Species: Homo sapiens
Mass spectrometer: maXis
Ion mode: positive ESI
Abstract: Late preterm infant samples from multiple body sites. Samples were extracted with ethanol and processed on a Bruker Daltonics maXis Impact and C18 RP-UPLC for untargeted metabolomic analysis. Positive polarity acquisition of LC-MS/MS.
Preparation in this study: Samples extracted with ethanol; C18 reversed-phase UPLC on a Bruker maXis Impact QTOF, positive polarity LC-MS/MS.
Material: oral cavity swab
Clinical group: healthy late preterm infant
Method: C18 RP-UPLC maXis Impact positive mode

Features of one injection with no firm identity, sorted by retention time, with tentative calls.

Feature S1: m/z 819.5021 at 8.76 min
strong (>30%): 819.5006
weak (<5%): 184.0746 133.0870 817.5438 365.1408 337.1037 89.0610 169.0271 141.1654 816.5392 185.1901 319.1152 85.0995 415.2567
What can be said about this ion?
Low-mass fragments fit 141.1654 C10H21+, 89.0610 C4H9O2+, 85.0995 C6H13+. Possible markers: 89.0610 (polyethylene glycol unit).

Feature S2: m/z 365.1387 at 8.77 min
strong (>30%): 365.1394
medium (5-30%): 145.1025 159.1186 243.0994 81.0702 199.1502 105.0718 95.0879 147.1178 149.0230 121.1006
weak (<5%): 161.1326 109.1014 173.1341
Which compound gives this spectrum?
Fragment formulas: 243.0994 C15H15O3+, 159.1186 C12H15+, 145.1025 C11H13+. Tentative composition C22H21O5+. Estimated probability 0.68.

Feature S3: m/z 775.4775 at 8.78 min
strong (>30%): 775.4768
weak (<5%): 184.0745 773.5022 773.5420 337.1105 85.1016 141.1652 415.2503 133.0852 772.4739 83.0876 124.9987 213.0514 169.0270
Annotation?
Low-mass fragments fit 141.1652 C10H21+, 85.1016 C6H13+, 83.0876 C6H11+.

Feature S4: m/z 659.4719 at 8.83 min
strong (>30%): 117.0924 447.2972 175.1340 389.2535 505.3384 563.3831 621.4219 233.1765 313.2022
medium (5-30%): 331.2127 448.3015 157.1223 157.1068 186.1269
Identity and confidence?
Candidate ion formulas, none certain: C36H67O10+ 0.33.

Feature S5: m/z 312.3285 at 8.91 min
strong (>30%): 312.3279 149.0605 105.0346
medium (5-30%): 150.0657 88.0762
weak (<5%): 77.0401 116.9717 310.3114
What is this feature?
The ion is C20H42NO+. This scan alone may not settle the call.

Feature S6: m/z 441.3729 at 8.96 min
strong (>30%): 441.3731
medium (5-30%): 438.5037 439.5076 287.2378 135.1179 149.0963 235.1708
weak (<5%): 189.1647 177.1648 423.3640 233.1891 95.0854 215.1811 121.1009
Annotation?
Assigned ions: 287.2378 C20H31O+, 135.1179 C10H15+. The ion is C30H49O2+. Likely class: Prenol lipids. Estimated probability 1.00.

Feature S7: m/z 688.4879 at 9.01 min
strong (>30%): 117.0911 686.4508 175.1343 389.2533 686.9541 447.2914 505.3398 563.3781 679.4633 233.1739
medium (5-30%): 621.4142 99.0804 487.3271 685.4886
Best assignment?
No confident match or formula.

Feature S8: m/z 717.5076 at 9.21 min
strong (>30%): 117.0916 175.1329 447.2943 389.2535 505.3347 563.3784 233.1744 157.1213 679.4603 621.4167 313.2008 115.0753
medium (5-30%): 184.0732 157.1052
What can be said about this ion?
Unknown.

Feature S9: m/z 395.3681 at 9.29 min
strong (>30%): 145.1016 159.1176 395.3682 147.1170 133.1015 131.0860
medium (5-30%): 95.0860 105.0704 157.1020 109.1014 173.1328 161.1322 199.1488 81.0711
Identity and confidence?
Peaks explained: 159.1176 C12H15+, 147.1170 C11H15+, 145.1016 C11H13+, 133.1015 C10H13+. Ion C29H47+, likely [M+H-2H2O]+ of C29H50O2; structure open. Likely class: Steroids and steroid derivatives. Estimated probability 0.90.

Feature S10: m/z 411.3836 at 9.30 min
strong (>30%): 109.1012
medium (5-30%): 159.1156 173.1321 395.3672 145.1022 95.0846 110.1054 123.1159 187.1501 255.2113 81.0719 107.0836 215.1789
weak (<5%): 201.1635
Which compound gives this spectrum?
Ion C26H51O3+, likely [M+H]+ of C26H50O3; structure open. This scan alone may not settle the call. Estimated probability 0.87.

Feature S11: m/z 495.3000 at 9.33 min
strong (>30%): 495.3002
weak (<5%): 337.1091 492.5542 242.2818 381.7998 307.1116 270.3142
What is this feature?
The ion is C29H45NaO3P+. This ion alone may not settle the call.

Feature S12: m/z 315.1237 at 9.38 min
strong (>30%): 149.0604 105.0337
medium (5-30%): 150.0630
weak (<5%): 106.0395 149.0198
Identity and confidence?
Likely Diethylene glycol dibenzoate, O=C(OCCOCCOC(=O)c1ccccc1)c1ccccc1 or a close isomer (C18H18O5, [M+H]+). Estimated probability 0.89.
Ranked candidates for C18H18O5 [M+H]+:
  Diethylene glycol dibenzoate, O=C(OCCOCCOC(=O)c1ccccc1)c1ccccc1: 0.42
  none of these: 0.58

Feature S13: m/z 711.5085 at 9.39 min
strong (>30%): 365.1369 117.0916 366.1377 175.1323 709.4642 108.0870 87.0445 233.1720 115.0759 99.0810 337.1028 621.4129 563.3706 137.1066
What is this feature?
Low-mass fragments fit 87.0445 C4H7O2+.

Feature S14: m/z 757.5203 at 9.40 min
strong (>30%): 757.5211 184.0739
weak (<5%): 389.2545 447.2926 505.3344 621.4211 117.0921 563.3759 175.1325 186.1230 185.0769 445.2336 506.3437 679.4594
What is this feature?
Tentative composition C42H75N2NaO6P+. This ion alone may not settle the call. Estimated probability 0.76.

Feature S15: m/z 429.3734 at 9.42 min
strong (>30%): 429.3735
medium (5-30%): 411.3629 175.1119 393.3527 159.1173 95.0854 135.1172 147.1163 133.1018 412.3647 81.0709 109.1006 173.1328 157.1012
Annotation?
Main product ions: 411.3629 C29H47O+, 393.3527 C29H45+, 175.1119 C12H15O+, 159.1173 C12H15+, 135.1172 C10H15+, 95.0854 C7H11+. Tentatively CCC(CCC(C)C1CCC2C3C(=O)C=C4CC(O)CCC4(C)C3CCC12C)C(C)C or a related isomer (C29H48O2, [M+H]+). Likely class: Steroids and steroid derivatives. Estimated probability 0.51.
Ranked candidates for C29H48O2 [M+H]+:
  CCC(CCC(C)C1CCC2C3C(=O)C=C4CC(O)CCC4(C)C3CCC12C)C(C)C: 0.24
  6alpha-hydroxystigmast-4-en-3-one, CCC(CCC(C)C1CCC2C3CC(O)C4=CC(=O)CCC4(C)C3CCC12C)C(C)C: 0.10
  CCC(CCC(C)C1CCC2C3C(C=O)=C4CC(O)CCC4(C)C3CCC12C)C(C)C: 0.05
  none of these: 0.61

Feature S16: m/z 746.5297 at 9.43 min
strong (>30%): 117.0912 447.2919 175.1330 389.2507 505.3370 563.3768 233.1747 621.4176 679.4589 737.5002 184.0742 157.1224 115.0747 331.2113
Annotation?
Candidate ion formulas, none certain: C40H77NO9P+ 0.17.

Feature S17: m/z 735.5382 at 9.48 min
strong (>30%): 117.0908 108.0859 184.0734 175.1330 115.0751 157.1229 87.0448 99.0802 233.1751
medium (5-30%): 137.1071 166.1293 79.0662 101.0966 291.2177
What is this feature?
Tentative composition C42H76N2O6P+. This scan alone may not settle the call. Estimated probability 0.76.

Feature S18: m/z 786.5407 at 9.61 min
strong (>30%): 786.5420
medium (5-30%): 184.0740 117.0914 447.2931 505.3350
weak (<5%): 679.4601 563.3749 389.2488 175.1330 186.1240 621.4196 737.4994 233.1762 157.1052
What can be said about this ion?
Tentative composition C44H78NNaO7P+. This ion alone may not settle the call. Estimated probability 0.78.

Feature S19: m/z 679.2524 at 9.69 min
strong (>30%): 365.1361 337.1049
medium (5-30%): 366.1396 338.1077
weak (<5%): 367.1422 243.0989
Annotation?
Candidate ion formulas, none certain: C40H39O10+ 0.17.

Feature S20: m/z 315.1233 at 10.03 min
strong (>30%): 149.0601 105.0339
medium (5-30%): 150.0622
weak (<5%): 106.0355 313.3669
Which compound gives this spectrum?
Likely Diethylene glycol dibenzoate, O=C(OCCOCCOC(=O)c1ccccc1)c1ccccc1 or a close isomer (C18H18O5, [M+H]+). Estimated probability 0.89.
Ranked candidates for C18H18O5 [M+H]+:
  Diethylene glycol dibenzoate, O=C(OCCOCCOC(=O)c1ccccc1)c1ccccc1: 0.42
  none of these: 0.58

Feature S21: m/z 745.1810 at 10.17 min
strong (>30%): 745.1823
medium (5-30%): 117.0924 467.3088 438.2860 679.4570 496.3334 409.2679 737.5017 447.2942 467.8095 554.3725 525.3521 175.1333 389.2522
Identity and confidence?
Not annotated.

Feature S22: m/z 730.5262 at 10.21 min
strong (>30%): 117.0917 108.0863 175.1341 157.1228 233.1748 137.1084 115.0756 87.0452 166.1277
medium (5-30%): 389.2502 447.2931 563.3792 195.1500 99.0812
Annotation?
Low-mass fragments fit 137.1084 C8H13N2+, 87.0452 C4H7O2+.

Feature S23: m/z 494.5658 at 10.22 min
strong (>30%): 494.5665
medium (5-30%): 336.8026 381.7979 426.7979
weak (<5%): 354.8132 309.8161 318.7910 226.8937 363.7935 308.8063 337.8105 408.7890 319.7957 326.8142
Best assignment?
Reads as inorganic or metal-containing ion. Estimated probability 0.80.

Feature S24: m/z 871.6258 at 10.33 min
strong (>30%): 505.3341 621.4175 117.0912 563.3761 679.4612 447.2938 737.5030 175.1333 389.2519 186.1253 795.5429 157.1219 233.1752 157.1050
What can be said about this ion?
No annotation.

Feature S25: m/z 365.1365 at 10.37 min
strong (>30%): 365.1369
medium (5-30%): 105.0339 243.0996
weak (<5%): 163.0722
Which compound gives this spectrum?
Main product ions: 163.0722 C8H12NaO2+, 105.0339 C7H5O+. Ion C20H22NaO5+, likely [M+Na]+ of C20H22O5; structure open. Estimated probability 0.73.
Ranked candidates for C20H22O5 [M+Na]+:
  Di(propylene glycol) dibenzoate, CC(COCC(C)OC(=O)c1ccccc1)OC(=O)c1ccccc1: 0.47
  2-(2-benzoyloxypropoxy)propyl benzoate, CC(COC(=O)c1ccccc1)OCC(C)OC(=O)c1ccccc1: 0.13
  3-(3-benzoyloxypropoxy)propyl benzoate, O=C(OCCCOCCCOC(=O)c1ccccc1)c1ccccc1: 0.03
  none of these: 0.37

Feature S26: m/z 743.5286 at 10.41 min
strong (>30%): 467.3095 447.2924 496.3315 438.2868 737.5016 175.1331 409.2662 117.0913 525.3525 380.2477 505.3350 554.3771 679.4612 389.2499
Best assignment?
Unassigned.

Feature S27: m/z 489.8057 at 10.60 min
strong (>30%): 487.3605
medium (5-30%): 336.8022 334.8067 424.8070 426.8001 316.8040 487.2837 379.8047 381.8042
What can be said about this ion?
Reads as inorganic or metal-containing ion. Estimated probability 0.80.

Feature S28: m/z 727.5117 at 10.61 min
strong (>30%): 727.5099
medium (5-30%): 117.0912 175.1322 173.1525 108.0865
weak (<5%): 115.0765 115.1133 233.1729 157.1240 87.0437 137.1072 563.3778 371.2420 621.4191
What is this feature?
Candidate ion formulas, none certain: C39H71N2O10+ 0.09. Low-mass fragments fit 87.0437 C4H7O2+.

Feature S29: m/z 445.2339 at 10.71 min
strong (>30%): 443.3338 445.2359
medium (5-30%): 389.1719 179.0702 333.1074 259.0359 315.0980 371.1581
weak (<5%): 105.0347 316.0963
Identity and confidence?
Fragment formulas: 389.1719 C16H31NaO7P+, 371.1581 C16H29NaO6P+, 333.1074 C12H23NaO7P+, 315.0980 C12H21NaO6P+, 259.0359 C8H13NaO6P+, 105.0347 C7H5O+. Tentative composition C20H39NaO7P+.
